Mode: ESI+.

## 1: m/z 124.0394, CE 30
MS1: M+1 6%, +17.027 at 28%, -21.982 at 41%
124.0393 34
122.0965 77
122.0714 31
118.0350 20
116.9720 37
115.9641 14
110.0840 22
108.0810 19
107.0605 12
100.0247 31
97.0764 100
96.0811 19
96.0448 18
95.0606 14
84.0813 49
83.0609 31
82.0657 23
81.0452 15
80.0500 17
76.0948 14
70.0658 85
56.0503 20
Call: Tentative composition C6H6NO2+. Another ion of the same compound would help confirm this. Much of the strong signal is not assigned to this ion. Elutes at 61 s.

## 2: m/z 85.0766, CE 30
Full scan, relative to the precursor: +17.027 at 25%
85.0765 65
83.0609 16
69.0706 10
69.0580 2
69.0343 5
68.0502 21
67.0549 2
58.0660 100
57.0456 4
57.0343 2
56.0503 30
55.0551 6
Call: Tentative composition C4H9N2+. Estimated probability 0.73. Elutes at 62 s.
Annotated peaks: 85.0765 C4H9N2+ (precursor) | 68.0502 C4H6N+ (NH3 lost) | 58.0660 C3H8N+ (HCN lost) | 56.0503 C3H6N+ (CH3N lost)

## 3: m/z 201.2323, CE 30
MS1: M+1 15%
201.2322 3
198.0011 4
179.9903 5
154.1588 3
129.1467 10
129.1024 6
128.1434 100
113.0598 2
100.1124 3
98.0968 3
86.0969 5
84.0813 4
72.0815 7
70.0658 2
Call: C12H29N2+; most likely C12H28N2 as [M+H]+. No structure assigned. Estimated probability 0.89. Elutes at 64 s.
Annotated peaks: 201.2322 C12H29N2+ (precursor) | 128.1434 C8H18N+ (C4H11N lost) | 86.0969 C5H12N+ | 84.0813 C5H10N+ | 72.0815 C4H10N+
Candidates for C12H28N2 [M+H]+, with the chance of each: N,N,N',N'-tetraethylbutane-1,4-diamine, CCN(CC)CCCCN(CC)CC, p=41% | something else, p=59%

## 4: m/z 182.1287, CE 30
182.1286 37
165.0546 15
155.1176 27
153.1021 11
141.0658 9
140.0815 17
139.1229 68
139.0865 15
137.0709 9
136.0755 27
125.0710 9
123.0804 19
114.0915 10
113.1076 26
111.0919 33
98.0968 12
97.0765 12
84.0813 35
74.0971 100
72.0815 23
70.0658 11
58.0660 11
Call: Tentatively Azepexole, CCN1CCc2nc(N)oc2CC1 (C9H15N3O, [M+H]+). Estimated probability 0.61. The spectrum may be mixed. Elutes at 70 s.
Annotated peaks: 182.1286 C9H16N3O+ (precursor) | 155.1176 C8H15N2O+ (HCN lost) | 153.1021 C8H13N2O+ (CH3N lost) | 140.0815 C6H10N3O+ (C3H6 lost) | 139.1229 C8H15N2+ (HNCO lost) | 139.0865 C7H11N2O+ (C2H5N lost) | 137.0709 C7H9N2O+ (C2H7N lost) | 136.0755 C8H10NO+ (CH6N2 lost) | 125.0710 C6H9N2O+ (C3H7N lost) | 123.0804 C8H11O+ (CH5N3 lost) | 114.0915 C6H12NO+ (C3H4N2 lost) | 113.1076 C6H13N2+ (C3H3NO lost) | 111.0919 C6H11N2+ (C3H5NO lost) | 98.0968 C6H12N+ (C3H4N2O lost) | 97.0765 C5H9N2+ (C4H7NO lost) | 84.0813 C5H10N+ (C4H6N2O lost) | 74.0971 C4H12N+ | 72.0815 C4H10N+ | 70.0658 C4H8N+ | 58.0660 C3H8N+
Candidates for C9H15N3O [M+H]+, with the chance of each: Azepexole, CCN1CCc2nc(N)oc2CC1, p=61% | something else, p=39%

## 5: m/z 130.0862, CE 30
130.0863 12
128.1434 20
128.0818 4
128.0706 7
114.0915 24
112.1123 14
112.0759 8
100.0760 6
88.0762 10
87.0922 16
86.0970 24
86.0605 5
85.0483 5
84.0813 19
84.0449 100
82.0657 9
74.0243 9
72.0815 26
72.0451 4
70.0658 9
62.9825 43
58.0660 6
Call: C6H12NO2+; most likely C6H11NO2 as [M+H]+. No structure assigned. Estimated probability 0.84. The spectrum may be mixed. Elutes at 72 s.
Annotated peaks: 130.0863 C6H12NO2+ (precursor) | 112.0759 C6H10NO+ (H2O lost) | 100.0760 C5H10NO+ (CH2O lost) | 88.0762 C4H10NO+ (C2H2O lost) | 86.0970 C5H12N+ (CO2 lost) | 86.0605 C4H8NO+ (C2H4O lost) | 84.0813 C5H10N+ (CH2O2 lost) | 84.0449 C4H6NO+ (C2H6O lost) | 82.0657 C5H8N+ (CH4O2 lost) | 74.0243 C2H4NO2+ (C4H8 lost) | 72.0815 C4H10N+ (C2H2O2 lost) | 72.0451 C3H6NO+ (C3H6O lost) | 70.0658 C4H8N+ (C2H4O2 lost) | 58.0660 C3H8N+ (C3H4O2 lost)

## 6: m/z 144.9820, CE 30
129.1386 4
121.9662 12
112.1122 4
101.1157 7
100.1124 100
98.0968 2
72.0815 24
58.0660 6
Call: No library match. Formula: undetermined. The spectrum may be mixed. Elutes at 81 s.

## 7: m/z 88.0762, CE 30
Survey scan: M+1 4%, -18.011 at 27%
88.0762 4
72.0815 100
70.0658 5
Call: The ion is C4H10NO+. Elutes at 100 s.

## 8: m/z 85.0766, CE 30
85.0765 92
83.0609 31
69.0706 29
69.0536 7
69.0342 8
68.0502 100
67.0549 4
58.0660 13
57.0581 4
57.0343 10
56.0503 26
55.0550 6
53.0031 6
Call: Tentative composition C4H9N2+. Estimated probability 0.73. Elutes at 102 s.
Annotated peaks: 85.0765 C4H9N2+ (precursor) | 68.0502 C4H6N+ (NH3 lost) | 58.0660 C3H8N+ (HCN lost) | 56.0503 C3H6N+ (CH3N lost)

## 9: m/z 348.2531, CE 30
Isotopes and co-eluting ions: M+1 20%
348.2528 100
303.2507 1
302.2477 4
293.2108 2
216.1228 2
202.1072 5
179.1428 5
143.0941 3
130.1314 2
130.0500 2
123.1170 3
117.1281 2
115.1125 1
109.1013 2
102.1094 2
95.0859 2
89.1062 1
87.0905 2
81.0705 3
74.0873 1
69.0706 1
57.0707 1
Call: The ion is C21H34NO3+. Estimated probability 0.98. Elutes at 113 s.
Annotated peaks: 348.2528 C21H34NO3+ (precursor) | 302.2477 C20H32NO+ (CH2O2 lost) | 293.2108 C18H29O3+ (C3H5N lost) | 179.1428 C12H19O+ | 130.0500 C5H8NO3+ | 123.1170 C9H15+ | 117.1281 C7H17O+ | 115.1125 C7H15O+ | 109.1013 C8H13+ | 95.0859 C7H11+ | 81.0705 C6H9+ | 69.0706 C5H9+ | 57.0707 C4H9+

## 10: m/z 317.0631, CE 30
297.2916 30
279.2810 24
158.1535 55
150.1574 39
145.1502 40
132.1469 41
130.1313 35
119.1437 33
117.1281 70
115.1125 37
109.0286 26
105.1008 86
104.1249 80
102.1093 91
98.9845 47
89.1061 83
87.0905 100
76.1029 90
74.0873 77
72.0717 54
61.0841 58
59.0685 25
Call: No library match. Formula: undetermined. By mass alone: 115.1125 C7H15O+, 109.0286 C6H5O2+. The spectrum may be mixed. Elutes at 114 s.

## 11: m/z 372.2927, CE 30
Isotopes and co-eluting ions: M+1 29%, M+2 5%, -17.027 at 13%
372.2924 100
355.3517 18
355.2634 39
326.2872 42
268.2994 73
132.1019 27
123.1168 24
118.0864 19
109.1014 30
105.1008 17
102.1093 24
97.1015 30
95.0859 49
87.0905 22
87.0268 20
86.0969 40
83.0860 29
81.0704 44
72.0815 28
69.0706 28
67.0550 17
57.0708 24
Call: C21H42NO2S+; most likely C21H41NO2S as [M+H]+. No structure assigned. Class: Carboxylic acids and derivatives. A better scan would help confirm this. Estimated probability 0.85. Elutes at 115 s.
Annotated peaks: 372.2924 C21H42NO2S+ (precursor) | 326.2872 C20H40NS+ (CH2O2 lost) | 268.2994 C18H38N+ | 132.1019 C6H14NO2+ | 123.1168 C9H15+ | 118.0864 C5H12NO2+ | 109.1014 C8H13+ | 97.1015 C7H13+ | 95.0859 C7H11+ | 87.0268 C4H7S+ | 86.0969 C5H12N+ | 83.0860 C6H11+ | 81.0704 C6H9+ | 72.0815 C4H10N+ | 69.0706 C5H9+ | 67.0550 C5H7+ | 57.0708 C4H9+
Candidates for C21H41NO2S [M+H]+, with the chance of each: CCCCCCCCCCCCCCCCCC1NC(C(=O)O)CS1 (in silico), p=16% | something else, p=84%

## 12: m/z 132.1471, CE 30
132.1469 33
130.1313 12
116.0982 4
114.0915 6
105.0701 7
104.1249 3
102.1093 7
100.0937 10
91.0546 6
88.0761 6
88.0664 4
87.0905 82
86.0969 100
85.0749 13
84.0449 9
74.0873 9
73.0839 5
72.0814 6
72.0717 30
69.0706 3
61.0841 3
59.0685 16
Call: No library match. Formula: undetermined. Mass differences fit C2H7N to 87.0905. The spectrum may be mixed. Elutes at 119 s.

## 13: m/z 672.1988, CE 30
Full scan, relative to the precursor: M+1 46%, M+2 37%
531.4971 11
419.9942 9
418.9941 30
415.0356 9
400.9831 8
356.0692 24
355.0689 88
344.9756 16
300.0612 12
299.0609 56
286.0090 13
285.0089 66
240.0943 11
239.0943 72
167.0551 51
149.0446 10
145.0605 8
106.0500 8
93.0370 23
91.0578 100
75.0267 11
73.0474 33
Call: Reads as siloxane background ion. Estimated probability 0.95. Elutes at 120 s.

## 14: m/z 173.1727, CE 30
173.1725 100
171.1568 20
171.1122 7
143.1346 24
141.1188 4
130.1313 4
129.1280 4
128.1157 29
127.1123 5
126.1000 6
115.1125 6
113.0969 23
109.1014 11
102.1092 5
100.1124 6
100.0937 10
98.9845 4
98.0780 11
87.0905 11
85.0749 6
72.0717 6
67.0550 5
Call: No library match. Formula: undetermined. Mass differences fit C2H7N to 128.1157. Elutes at 123 s.

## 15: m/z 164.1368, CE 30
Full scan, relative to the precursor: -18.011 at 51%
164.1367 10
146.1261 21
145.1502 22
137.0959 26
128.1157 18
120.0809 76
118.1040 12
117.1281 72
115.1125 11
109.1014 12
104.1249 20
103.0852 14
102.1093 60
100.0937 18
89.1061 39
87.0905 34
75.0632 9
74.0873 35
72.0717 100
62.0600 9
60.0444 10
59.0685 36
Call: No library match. Formula: undetermined. Mass differences fit H2O to 146.1261, 2 H2O to 128.1157, C2H5NO2 to 89.1061. Elutes at 125 s.

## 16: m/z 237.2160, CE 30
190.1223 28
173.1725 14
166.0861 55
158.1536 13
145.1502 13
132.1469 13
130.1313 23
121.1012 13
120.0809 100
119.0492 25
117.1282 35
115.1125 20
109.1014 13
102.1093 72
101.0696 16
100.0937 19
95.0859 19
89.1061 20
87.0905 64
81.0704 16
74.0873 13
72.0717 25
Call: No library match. Formula: undetermined. Elutes at 126 s.

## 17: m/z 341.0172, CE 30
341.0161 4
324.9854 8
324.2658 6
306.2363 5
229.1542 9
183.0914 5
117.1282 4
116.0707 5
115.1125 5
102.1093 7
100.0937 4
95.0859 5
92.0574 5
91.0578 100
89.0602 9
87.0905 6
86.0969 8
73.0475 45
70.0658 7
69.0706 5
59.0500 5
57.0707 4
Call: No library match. Formula: undetermined. By mass alone: 116.0707 C5H10NO2+, 89.0602 C4H9O2+, 86.0969 C5H12N+, 70.0658 C4H8N+. The spectrum may be mixed. Elutes at 128 s.

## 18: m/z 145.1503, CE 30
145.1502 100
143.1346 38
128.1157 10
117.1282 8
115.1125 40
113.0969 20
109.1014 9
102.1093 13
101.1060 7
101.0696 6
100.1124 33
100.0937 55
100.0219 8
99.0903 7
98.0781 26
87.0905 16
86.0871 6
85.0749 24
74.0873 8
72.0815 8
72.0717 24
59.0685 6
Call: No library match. Formula: undetermined. Mass differences fit C2H7N to 100.0937. Elutes at 130 s.

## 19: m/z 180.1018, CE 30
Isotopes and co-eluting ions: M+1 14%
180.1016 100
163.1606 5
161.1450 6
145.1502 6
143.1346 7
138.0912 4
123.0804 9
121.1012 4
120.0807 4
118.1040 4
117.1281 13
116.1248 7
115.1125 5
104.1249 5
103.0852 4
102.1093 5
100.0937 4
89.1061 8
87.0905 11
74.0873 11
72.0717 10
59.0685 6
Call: C10H14NO2+; most likely C10H13NO2 as [M+H]+. No structure assigned. Elutes at 130 s.

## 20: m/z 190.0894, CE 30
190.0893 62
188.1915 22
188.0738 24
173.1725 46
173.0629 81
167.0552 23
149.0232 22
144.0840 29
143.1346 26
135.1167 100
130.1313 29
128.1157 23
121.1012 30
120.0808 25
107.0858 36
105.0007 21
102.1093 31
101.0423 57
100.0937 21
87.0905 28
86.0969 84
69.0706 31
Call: C8H16NO2S+; most likely C8H15NO2S as [M+H]+. No structure assigned. Estimated probability 0.96. Elutes at 132 s.
Annotated peaks: 190.0893 C8H16NO2S+ (precursor) | 173.0629 C8H13O2S+ (NH3 lost) | 144.0840 C7H14NS+ (CH2O2 lost) | 120.0808 C8H10N+ (H6O2S lost) | 107.0858 C8H11+ (H5NO2S lost) | 105.0007 C3H5O2S+ (C5H11N lost) | 101.0423 C5H9S+ (C3H7NO2 lost) | 86.0969 C5H12N+ | 69.0706 C5H9+
Candidates for C8H15NO2S [M+H]+, with the chance of each: 2-butyl-1,3-thiazolidine-4-carboxylic acid, CCCCC1NC(C(=O)O)CS1, p=10% | something else, p=90%

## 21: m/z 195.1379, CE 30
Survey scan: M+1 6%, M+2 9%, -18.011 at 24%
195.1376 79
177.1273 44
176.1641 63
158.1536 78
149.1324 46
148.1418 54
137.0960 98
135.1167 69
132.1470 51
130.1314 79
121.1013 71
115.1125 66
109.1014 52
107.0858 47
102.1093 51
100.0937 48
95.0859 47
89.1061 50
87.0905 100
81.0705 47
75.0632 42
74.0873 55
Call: The ion is C12H19O2+. Elutes at 132 s.

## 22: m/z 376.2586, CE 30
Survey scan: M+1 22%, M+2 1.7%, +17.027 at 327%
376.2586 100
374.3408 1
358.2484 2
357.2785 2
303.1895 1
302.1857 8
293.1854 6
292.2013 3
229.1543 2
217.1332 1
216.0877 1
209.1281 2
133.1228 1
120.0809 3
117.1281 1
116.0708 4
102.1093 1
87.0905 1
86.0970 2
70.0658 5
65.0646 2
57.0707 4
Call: C21H34N3O3+; most likely C21H33N3O3 as [M+H]+. No structure assigned. Estimated probability 0.81. Elutes at 135 s.
Annotated peaks: 376.2586 C21H34N3O3+ (precursor) | 358.2484 C21H32N3O2+ (H2O lost) | 302.1857 C17H24N3O2+ (C4H10O lost) | 293.1854 C16H25N2O3+ (C5H9N lost) | 292.2013 C16H26N3O2+ (C5H8O lost) | 229.1543 C11H21N2O3+ | 217.1332 C13H17N2O+ | 209.1281 C11H17N2O2+ | 133.1228 C7H17O2+ | 120.0809 C8H10N+ | 117.1281 C7H17O+ | 116.0708 C5H10NO2+ | 86.0970 C5H12N+ | 70.0658 C4H8N+ | 57.0707 C4H9+
Candidates for C21H33N3O3 [M+H]+, with the chance of each: CC(C)(C)C(=O)Nc1cc(NC(=O)C(C)(C)C)cc(NC(=O)C(C)(C)C)c1, p=43% | something else, p=57%

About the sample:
Organism or sample type: Mus musculus gut microbiota
MS platform: Thermo Q Exactive Orbitrap
This injection: time: 24 h; dose: 4 g/L; treatment: 13C-cellulose; method: HILIC positive mode; material: culture medium of fecal microbiota; chromatography: HILIC; SeQuant ZIC-HILIC (150 x 2.1mm, 5um)
Data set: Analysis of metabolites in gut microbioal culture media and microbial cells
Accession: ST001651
